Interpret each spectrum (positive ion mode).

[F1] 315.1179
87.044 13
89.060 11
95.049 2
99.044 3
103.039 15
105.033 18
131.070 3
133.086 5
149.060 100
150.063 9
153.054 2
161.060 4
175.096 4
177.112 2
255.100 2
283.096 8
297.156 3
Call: Fragments with one fitting formula: 103.039 C4H7O3+, 89.060 C4H9O2+, 87.044 C4H7O2+. Tentative formulas, best first: C13H19N2O7+, score 0.18. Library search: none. RT = 1.5 min

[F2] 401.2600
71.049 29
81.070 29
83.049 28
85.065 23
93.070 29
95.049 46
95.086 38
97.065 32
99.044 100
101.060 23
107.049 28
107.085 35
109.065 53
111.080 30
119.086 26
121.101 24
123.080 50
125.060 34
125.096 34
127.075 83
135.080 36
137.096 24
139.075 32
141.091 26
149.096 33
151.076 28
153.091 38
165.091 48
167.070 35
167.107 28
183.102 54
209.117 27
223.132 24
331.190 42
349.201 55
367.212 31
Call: Fragments with one fitting formula: 119.086 C9H11+, 107.085 C8H11+, 95.086 C7H11+, 93.070 C7H9+, 81.070 C6H9+. No formula scored well. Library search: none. RT = 2.3 min

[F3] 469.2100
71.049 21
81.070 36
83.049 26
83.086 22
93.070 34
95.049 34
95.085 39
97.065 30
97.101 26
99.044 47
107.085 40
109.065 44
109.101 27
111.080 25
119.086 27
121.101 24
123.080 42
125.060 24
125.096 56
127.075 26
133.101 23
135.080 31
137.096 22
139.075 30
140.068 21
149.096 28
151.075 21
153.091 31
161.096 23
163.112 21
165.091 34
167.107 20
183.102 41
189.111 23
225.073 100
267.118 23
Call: Fragments with one fitting formula: 119.086 C9H11+, 109.101 C8H13+, 107.085 C8H11+, 97.101 C7H13+, 95.085 C7H11+, 93.070 C7H9+, 83.086 C6H11+, 81.070 C6H9+. No formula scored well. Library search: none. RT = 2.7 min

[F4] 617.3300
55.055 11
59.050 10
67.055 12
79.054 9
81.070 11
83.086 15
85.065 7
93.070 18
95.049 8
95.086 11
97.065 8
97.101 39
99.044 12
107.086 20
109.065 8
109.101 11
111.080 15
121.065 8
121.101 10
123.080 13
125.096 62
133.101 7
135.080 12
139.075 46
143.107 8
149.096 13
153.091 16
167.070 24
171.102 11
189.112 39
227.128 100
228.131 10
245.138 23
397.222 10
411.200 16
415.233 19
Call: Fragments with one fitting formula: 109.101 C8H13+, 107.086 C8H11+, 97.101 C7H13+, 95.086 C7H11+, 93.070 C7H9+, 83.086 C6H11+, 81.070 C6H9+, 79.054 C6H7+, 67.055 C5H7+, 59.050 C3H7O+, 55.055 C4H7+. Tentative formulas, best first: C34H49O10+, score 0.15. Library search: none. RT = 3.3 min

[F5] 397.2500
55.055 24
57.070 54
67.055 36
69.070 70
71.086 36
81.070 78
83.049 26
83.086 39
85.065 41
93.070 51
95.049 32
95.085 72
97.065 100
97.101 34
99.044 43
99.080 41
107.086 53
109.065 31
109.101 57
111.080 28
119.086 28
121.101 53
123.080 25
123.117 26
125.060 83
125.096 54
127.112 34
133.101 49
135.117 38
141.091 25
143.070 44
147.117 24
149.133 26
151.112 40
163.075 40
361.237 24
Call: Fragments with one fitting formula: 149.133 C11H17+, 147.117 C11H15+, 135.117 C10H15+, 123.117 C9H15+, 119.086 C9H11+, 109.101 C8H13+, 107.086 C8H11+, 97.101 C7H13+, 95.085 C7H11+, 93.070 C7H9+, 83.086 C6H11+, 81.070 C6H9+, 71.086 C5H11+, 69.070 C5H9+, 67.055 C5H7+, 57.070 C4H9+, 55.055 C4H7+. Tentative formulas, best first: C22H38O4P+, score 0.37; C24H33N2O3+, score 0.09. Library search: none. RT = 4.1 min

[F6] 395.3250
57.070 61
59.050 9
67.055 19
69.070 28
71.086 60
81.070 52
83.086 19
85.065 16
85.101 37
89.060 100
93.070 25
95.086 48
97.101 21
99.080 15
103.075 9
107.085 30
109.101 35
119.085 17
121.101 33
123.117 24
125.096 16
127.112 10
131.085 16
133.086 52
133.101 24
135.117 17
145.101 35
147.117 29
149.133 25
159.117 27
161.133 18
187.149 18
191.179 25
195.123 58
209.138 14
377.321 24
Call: Fragments with one fitting formula: 161.133 C12H17+, 159.117 C12H15+, 149.133 C11H17+, 147.117 C11H15+, 145.101 C11H13+, 135.117 C10H15+, 123.117 C9H15+, 109.101 C8H13+, 107.085 C8H11+, 97.101 C7H13+, 95.086 C7H11+, 93.070 C7H9+, 89.060 C4H9O2+, 85.101 C6H13+, 83.086 C6H11+, 81.070 C6H9+, 71.086 C5H11+, 69.070 C5H9+, 67.055 C5H7+, 59.050 C3H7O+, 57.070 C4H9+. Possible markers: 89.060 (polyethylene glycol unit). No formula scored well. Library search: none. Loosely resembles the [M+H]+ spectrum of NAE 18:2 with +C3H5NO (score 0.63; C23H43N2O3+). RT = 5.0 min

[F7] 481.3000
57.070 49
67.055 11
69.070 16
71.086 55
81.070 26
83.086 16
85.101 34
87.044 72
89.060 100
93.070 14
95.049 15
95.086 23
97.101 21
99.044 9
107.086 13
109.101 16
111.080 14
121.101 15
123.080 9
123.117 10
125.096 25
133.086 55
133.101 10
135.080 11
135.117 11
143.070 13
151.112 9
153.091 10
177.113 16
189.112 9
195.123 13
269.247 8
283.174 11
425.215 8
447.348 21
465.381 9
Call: Fragments with one fitting formula: 135.117 C10H15+, 123.117 C9H15+, 109.101 C8H13+, 107.086 C8H11+, 97.101 C7H13+, 95.086 C7H11+, 93.070 C7H9+, 89.060 C4H9O2+, 87.044 C4H7O2+, 85.101 C6H13+, 83.086 C6H11+, 81.070 C6H9+, 71.086 C5H11+, 69.070 C5H9+, 67.055 C5H7+, 57.070 C4H9+. Possible markers: 89.060 (polyethylene glycol unit). Tentative formulas, best first: C23H45O10+, score 0.13. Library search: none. RT = 5.0 min

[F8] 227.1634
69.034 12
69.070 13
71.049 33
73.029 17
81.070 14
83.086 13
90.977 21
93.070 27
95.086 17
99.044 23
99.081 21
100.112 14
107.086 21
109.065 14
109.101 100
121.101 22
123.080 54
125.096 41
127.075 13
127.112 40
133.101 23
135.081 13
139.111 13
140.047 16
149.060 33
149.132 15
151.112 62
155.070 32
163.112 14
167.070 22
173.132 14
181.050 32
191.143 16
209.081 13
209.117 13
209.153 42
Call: C13H23O3+; most likely C13H22O3 as [M+H]+. No structure assigned. Estimated probability 0.84. RT = 9.0 min.
Peak formulas, by exact mass: 209.153: C13H21O2+ (H2O lost) | 191.143: C13H19O+ (2 H2O lost) | 173.132: C13H17+ (3 H2O lost) | 163.112: C11H15O+ (C2H8O2 lost) | 155.070: C8H11O3+ (C5H12 lost) | 151.112: C10H15O+ (C3H8O2 lost) | 149.132: C11H17+ (C2H6O3 lost) | 139.111: C9H15O+ (C4H8O2 lost) | 127.112: C8H15O+ (C5H8O2 lost) | 127.075: C7H11O2+ (C6H12O lost) | 109.101: C8H13+ (C5H10O3 lost) | 109.065: C7H9O+ (C6H14O2 lost) | 107.086: C8H11+ (C5H12O3 lost) | 99.081: C6H11O+ (C7H12O2 lost) | 99.044: C5H7O2+ (C8H16O lost) | 95.086: C7H11+ (C6H12O3 lost) | 93.070: C7H9+ (C6H14O3 lost) | 83.086: C6H11+ (C7H12O3 lost) | 81.070: C6H9+ (C7H14O3 lost) | 73.029: C3H5O2+ (C10H18O lost) | 71.049: C4H7O+ (C9H16O2 lost) | 69.070: C5H9+ (C8H14O3 lost) | 69.034: C4H5O+ (C9H18O2 lost)

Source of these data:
Species: Homo sapiens
Instrument: Q Exactive
Run details: material: oral cavity swab; extract: ethanol-water (9:1); method: C18 reverse phase, positive ESI, Q Exactive; time: day 3
